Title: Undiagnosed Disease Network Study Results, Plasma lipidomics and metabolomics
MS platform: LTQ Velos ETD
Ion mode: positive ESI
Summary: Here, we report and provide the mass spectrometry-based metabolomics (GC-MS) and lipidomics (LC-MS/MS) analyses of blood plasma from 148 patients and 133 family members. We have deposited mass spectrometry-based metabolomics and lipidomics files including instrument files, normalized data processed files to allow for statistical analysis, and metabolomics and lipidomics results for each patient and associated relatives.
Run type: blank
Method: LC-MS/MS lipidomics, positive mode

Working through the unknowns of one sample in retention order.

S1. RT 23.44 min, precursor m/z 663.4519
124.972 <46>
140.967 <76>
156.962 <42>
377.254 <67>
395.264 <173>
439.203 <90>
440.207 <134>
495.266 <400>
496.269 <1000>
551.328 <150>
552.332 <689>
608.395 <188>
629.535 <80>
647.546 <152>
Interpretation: Likely Tris(2,4-di-tert-butylphenyl)phosphate, CC(C)(C)c1ccc(OP(=O)(Oc2ccc(C(C)(C)C)cc2C(C)(C)C)Oc2ccc(C(C)(C)C)cc2C(C)(C)C)c(C(C)(C)C)c1 (C42H63O4P, [M+H]+).

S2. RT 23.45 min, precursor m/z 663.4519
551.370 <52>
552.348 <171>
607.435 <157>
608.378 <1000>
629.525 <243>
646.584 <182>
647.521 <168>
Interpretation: Composition C42H64O4P+; not identified further. A better scan would help confirm this. Some main peaks are unassigned, so the spectrum may be mixed.

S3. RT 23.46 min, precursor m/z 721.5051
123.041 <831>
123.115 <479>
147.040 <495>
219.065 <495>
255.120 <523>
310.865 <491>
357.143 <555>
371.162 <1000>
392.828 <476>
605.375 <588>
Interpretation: Tentative composition C38H74O10P+. A better scan would help confirm this.

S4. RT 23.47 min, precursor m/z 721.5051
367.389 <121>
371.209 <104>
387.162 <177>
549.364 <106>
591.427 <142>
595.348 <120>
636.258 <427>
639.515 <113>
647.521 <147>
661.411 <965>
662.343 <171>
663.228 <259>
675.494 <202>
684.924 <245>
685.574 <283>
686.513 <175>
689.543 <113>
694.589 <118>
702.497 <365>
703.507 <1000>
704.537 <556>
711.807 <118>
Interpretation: Tentative composition C38H74O10P+. A better scan would help confirm this.

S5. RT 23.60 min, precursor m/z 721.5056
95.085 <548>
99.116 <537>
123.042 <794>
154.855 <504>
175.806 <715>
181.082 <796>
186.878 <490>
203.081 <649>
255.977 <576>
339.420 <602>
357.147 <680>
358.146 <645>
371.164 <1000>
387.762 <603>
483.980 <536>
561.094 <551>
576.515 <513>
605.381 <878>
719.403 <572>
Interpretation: Tentative composition C38H74O10P+. A better scan would help confirm this.

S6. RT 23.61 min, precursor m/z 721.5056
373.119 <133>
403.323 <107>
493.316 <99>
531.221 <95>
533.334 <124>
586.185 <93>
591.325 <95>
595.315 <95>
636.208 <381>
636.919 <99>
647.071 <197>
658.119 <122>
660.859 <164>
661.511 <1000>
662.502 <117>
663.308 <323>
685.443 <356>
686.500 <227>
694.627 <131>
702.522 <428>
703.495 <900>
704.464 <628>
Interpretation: Tentative composition C38H74O10P+. A better scan would help confirm this.

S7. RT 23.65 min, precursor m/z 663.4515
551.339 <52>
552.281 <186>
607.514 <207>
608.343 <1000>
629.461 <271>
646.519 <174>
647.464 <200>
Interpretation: Composition C42H64O4P+; not identified further. A better scan would help confirm this. Some main peaks are unassigned, so the spectrum may be mixed.

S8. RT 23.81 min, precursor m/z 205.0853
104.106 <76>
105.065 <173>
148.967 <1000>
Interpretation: Tentative composition C12H13O3+. A better scan would help confirm this. Some main peaks are unassigned, so the spectrum may be mixed.

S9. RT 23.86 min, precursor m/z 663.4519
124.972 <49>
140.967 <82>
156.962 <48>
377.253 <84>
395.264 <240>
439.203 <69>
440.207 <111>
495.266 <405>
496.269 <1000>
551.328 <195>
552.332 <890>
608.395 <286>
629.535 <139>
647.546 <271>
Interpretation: Likely Tris(2,4-di-tert-butylphenyl)phosphate, CC(C)(C)c1ccc(OP(=O)(Oc2ccc(C(C)(C)C)cc2C(C)(C)C)Oc2ccc(C(C)(C)C)cc2C(C)(C)C)c(C(C)(C)C)c1 (C42H63O4P, [M+H]+). Likely class: Organic phosphoric acids and derivatives.
Assigned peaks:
439.203 C26H32O4P+
495.266 C30H40O4P+
551.328 C34H48O4P+
552.332 C34H49O4P+•
608.395 C38H57O4P+•
Chance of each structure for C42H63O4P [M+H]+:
Tris(2,4-di-tert-butylphenyl)phosphate, CC(C)(C)c1ccc(OP(=O)(Oc2ccc(C(C)(C)C)cc2C(C)(C)C)Oc2ccc(C(C)(C)C)cc2C(C)(C)C)c(C(C)(C)C)c1 0.79
not listed 0.21

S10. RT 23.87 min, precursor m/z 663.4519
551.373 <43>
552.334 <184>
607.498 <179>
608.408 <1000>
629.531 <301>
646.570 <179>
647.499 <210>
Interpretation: Composition C42H64O4P+; not identified further. A better scan would help confirm this. Some main peaks are unassigned, so the spectrum may be mixed.

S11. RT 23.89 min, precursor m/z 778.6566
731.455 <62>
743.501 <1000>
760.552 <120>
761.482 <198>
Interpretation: Tentative composition C44H91NO7P+. What was isolated is the M+2 isotope of that ion.

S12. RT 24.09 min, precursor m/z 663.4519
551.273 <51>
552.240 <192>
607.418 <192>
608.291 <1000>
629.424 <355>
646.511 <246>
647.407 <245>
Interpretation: Tentative composition C42H64O4P+. A better scan would help confirm this. Some main peaks are unassigned, so the spectrum may be mixed.

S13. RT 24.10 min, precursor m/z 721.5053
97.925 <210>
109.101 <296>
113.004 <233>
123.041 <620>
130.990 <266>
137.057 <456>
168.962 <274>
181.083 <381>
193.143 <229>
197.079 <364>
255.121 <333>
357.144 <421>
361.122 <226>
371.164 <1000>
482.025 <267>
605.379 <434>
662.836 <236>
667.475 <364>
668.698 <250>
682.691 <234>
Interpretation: Mass differences fit 3 H2O to 667.475. Fragments with one fitting formula: 109.101 C8H13+.

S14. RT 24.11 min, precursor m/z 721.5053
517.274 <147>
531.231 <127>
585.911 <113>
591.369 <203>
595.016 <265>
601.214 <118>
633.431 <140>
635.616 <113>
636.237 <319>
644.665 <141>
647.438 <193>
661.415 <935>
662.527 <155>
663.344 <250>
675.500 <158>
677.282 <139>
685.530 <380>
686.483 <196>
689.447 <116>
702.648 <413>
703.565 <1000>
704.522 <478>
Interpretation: Mass differences fit HCl to 685.530, CH2O2 to 675.500.

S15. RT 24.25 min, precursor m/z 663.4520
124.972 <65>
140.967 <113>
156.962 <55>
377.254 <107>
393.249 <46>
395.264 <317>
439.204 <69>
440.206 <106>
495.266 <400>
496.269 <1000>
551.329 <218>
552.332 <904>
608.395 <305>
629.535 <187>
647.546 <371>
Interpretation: Tentative composition C42H64O4P+. Some main peaks are unassigned, so the spectrum may be mixed.
